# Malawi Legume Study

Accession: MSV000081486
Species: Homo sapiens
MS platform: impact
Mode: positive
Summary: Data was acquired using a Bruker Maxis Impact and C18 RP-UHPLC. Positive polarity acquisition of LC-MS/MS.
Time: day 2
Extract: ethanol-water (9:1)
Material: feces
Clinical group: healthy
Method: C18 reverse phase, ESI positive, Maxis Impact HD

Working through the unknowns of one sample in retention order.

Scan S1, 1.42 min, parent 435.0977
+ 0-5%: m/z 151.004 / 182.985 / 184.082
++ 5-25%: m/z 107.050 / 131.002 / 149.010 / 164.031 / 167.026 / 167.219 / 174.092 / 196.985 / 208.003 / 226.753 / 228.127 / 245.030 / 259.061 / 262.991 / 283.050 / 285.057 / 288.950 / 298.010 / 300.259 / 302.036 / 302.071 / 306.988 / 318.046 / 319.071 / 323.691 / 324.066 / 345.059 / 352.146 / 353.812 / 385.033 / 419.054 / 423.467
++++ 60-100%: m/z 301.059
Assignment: Fragments with one fitting formula: 107.050 C7H7O+. Candidate ion formulas, none certain: C21H20N2NaO5S+ (75% of fragment height).

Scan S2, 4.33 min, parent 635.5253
++ 5-25%: m/z 80.054 / 87.043 [C4H7O2+] / 113.059 [C6H9O2+] / 117.091 [C6H13O2+] / 131.059 / 131.067 / 144.076 / 146.093 / 155.098 / 168.105 / 175.090 / 178.115 / 188.100 / 199.098 [C10H15O4+] / 199.122 / 201.106 / 207.054 / 210.115 / 212.132 / 222.109 / 232.129 / 235.790 / 243.146 / 265.161 / 279.817 / 284.137 / 347.189 / 569.316 / 634.022
+++ 25-60%: m/z 102.067 / 124.080 / 166.090 / 221.134
++++ 60-100%: m/z 89.059 / 133.085 / 177.111
Assignment: Best ion formula, uncertain: C39H71O6+. (p = 0.87)

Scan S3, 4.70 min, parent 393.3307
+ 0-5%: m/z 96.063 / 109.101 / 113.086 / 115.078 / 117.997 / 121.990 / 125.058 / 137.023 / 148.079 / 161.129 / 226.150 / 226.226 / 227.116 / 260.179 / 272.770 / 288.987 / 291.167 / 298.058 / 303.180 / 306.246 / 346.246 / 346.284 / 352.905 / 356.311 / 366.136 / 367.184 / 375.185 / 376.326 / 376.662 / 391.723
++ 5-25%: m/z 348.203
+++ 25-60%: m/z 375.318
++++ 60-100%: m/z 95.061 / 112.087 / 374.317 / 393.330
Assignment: Best ion formula, uncertain: C23H42N3O2+. What was isolated is the M+1 isotope of that ion. (p = 0.73)

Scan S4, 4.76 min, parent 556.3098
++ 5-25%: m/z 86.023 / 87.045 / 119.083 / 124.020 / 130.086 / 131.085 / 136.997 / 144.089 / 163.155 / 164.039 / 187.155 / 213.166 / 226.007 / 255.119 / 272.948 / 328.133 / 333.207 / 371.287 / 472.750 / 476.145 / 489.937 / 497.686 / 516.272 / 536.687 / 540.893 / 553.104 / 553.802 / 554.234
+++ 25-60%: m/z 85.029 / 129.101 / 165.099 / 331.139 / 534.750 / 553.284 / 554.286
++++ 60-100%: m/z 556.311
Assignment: Fragments with one fitting formula: 163.155 C6H19N4O+, 131.085 C10H11+, 87.045 C4H7O2+, 86.023 C3H4NO2+, 85.029 C4H5O2+.
